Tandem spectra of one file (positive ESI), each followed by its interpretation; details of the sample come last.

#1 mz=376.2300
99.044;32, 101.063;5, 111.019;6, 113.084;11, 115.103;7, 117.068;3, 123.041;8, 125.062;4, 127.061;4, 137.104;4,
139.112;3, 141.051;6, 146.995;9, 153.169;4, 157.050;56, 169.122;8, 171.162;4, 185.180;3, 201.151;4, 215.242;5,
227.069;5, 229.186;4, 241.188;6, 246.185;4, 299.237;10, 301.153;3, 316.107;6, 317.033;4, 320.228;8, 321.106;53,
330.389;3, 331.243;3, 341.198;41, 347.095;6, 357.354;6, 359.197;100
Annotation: Small ions: 111.019 C4H3N2O2+, 99.044 C5H7O2+. tR 262 s.

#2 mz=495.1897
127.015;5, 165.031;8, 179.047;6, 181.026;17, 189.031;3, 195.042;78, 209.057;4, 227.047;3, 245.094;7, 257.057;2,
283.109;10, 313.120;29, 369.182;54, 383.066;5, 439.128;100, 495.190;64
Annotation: Precursor loses C4H8 to 439.128. Ranked ion formulas (unconfirmed): C21H37O9P2+ 0.62. Top candidate: [M+H]+ of C21H36O9P2. Assuming C21H37O9P2+: peaks explained: 439.128 C17H29O9P2+, 383.066 C13H21O9P2+, 369.182 C19H30O5P+, 313.120 C15H22O5P+, 283.109 C14H20O4P+, 245.094 C11H18O4P+, 195.042 C6H12O5P+, 181.026 C5H10O5P+, 179.047 C6H12O4P+, 165.031 C5H10O4P+, 127.015 C2H8O4P+. tR 269 s.

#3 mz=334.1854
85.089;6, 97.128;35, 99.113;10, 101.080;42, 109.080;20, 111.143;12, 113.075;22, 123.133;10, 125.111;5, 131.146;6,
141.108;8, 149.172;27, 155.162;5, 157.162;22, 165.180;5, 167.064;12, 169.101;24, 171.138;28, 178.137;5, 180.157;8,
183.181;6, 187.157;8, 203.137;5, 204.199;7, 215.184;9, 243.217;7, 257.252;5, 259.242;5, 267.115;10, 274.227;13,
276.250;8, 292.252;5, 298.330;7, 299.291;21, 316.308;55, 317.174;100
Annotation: The ion is C15H28NO7+. A better scan would help confirm this. tR 276 s.

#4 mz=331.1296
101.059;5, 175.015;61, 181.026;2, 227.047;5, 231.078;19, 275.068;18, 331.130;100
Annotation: Tentative composition C15H24O6P+. (p = 0.50). tR 280 s.
Annotated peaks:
101.059: C5H9O2+
175.015: C6H8O4P+
227.047: C10H12O4P+
231.078: C10H16O4P+
275.068: C11H16O6P+ (loss of C4H8)
331.130: C15H24O6P+ precursor
Ranked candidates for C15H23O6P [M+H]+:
15% CCCCOP(=O)(OCC1(CO)COC1)Oc1ccccc1 (in silico)
85% none of these

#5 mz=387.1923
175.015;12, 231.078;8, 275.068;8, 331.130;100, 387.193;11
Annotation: Precursor loses C4H8 to 331.130. Ranked ion formulas (unconfirmed): C19H32O6P+ 0.55; C24H28NaO3+ 0.09. Top candidate: [M+H]+ of C19H31O6P. Assuming C19H32O6P+: assigned ions: 331.130 C15H24O6P+, 275.068 C11H16O6P+, 231.078 C10H16O4P+, 175.015 C6H8O4P+. tR 284 s.

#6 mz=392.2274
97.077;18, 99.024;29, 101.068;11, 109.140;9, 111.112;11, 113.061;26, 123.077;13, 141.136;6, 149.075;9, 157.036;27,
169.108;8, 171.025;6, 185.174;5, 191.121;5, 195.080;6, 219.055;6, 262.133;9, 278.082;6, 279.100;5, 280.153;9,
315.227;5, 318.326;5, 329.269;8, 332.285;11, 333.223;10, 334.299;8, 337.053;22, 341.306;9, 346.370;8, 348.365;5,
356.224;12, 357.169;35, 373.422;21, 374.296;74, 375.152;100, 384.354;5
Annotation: Tentative composition C18H34NO8+. A better scan would help confirm this. tR 287 s.

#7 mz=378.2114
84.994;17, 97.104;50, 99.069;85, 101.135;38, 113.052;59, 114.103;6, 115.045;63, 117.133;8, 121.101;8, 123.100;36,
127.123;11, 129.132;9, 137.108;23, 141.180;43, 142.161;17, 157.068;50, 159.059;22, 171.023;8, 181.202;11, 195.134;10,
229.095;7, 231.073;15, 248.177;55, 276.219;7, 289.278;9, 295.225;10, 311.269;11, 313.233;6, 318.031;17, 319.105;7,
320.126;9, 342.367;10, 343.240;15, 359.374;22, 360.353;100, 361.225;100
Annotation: Tentative composition C17H32NO8+. A better scan would help confirm this. Much of the strong signal is not assigned to this ion. tR 288 s.

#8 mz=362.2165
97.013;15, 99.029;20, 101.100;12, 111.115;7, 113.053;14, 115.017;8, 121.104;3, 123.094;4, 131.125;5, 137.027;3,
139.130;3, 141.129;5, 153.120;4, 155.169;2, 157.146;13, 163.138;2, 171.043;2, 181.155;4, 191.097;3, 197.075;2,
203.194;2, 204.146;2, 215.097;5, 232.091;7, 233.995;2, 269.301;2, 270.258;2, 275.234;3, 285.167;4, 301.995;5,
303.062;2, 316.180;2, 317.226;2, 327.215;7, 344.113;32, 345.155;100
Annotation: The ion is C17H32NO7+. A better scan would help confirm this. tR 289 s.

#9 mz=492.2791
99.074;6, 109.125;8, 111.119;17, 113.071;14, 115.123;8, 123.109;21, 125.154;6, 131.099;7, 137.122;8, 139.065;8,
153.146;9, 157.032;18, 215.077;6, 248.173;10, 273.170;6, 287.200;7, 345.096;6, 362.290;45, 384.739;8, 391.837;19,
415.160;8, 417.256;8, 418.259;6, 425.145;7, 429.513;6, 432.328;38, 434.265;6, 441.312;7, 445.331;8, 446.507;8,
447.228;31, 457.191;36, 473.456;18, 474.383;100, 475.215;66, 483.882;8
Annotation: The ion is C23H42NO10+. A better scan would help confirm this. tR 290 s.

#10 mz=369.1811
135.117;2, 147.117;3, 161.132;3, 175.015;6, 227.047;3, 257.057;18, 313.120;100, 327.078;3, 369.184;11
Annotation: Tentative composition C21H25N2O4+. A better scan would help confirm this. tR 292 s.

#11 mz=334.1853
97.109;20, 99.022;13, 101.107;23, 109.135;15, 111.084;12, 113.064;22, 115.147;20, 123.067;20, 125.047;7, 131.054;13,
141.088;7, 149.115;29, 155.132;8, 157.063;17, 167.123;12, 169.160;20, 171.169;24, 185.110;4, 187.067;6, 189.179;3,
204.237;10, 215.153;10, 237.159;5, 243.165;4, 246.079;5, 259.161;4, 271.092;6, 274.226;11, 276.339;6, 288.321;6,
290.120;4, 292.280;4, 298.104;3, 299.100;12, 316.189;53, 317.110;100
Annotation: The ion is C15H28NO7+. A better scan would help confirm this. tR 298 s.

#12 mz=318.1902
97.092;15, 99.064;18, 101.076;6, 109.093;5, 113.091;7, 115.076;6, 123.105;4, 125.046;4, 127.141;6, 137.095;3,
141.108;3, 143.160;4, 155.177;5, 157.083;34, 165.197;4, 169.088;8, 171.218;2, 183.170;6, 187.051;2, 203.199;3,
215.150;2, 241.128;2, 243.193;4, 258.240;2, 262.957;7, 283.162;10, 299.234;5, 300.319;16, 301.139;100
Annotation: The ion is C15H28NO6+. A better scan would help confirm this. Much of the strong signal is not assigned to this ion. tR 301 s.

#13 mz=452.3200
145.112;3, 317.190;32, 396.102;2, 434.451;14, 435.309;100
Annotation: The ion is C22H46NO8+. A better scan would help confirm this. Much of the strong signal is not assigned to this ion. tR 303 s.

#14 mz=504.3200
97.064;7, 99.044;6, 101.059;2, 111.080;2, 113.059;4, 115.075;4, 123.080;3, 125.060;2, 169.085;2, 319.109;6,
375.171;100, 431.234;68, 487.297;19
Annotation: Tentative composition C29H47NO4P+. A better scan would help confirm this. (p = 0.53). tR 304 s.
Annotated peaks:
97.064: C6H9O+
319.109: C17H20O4P+
375.171: C21H28O4P+
431.234: C25H36O4P+ (loss of C4H11N)
487.297: C29H44O4P+ (loss of NH3)
Ranked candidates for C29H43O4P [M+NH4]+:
27% CC(C)(C)c1cc2c(c(C(C)(C)C)c1)OP(=O)(O)Oc1c(cc(C(C)(C)C)cc1C(C)(C)C)C2
73% none of these

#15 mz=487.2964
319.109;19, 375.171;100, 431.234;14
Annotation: Tentatively CC(C)(C)c1cc2c(c(C(C)(C)C)c1)OP(=O)(O)Oc1c(cc(C(C)(C)C)cc1C(C)(C)C)C2 (C29H43O4P, [M+H]+). Likely class: Organic phosphoric acids and derivatives. (p = 0.54). tR 309 s.
Annotated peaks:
319.109: C17H20O4P+
375.171: C21H28O4P+
431.234: C25H36O4P+ (loss of C4H8)
Ranked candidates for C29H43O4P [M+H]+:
54% CC(C)(C)c1cc2c(c(C(C)(C)C)c1)OP(=O)(O)Oc1c(cc(C(C)(C)C)cc1C(C)(C)C)C2
4% CC(C)(C)c1ccc2c(C(C)(C)C)c1Cc1c(C(C)(C)C)ccc(c1C(C)(C)C)OP(=O)(O)O2
4% COP1(=O)Oc2c(cc(C(C)(C)C)cc2C(C)(C)C)-c2cc(C(C)(C)C)cc(C(C)(C)C)c2O1
4% CC(C)(C)c1cc2c(c(C(C)(C)C)c1)Cc1c(cc(C(C)(C)C)cc1C(C)(C)C)OP(=O)(O)O2
34% none of these

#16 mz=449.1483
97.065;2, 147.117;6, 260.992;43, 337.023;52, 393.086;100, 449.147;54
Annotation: Precursor loses C4H8 to 393.086. Small ions: 147.117 C11H15+. Ranked ion formulas (unconfirmed): C20H25N4O6S+ 0.28; C19H31O8P2+ 0.28. tR 312 s.

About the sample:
Mass spectrometer: LTQ Velos ETD
Method: LC-MS/MS lipidomics positive mode
Run type: pooled QC
Data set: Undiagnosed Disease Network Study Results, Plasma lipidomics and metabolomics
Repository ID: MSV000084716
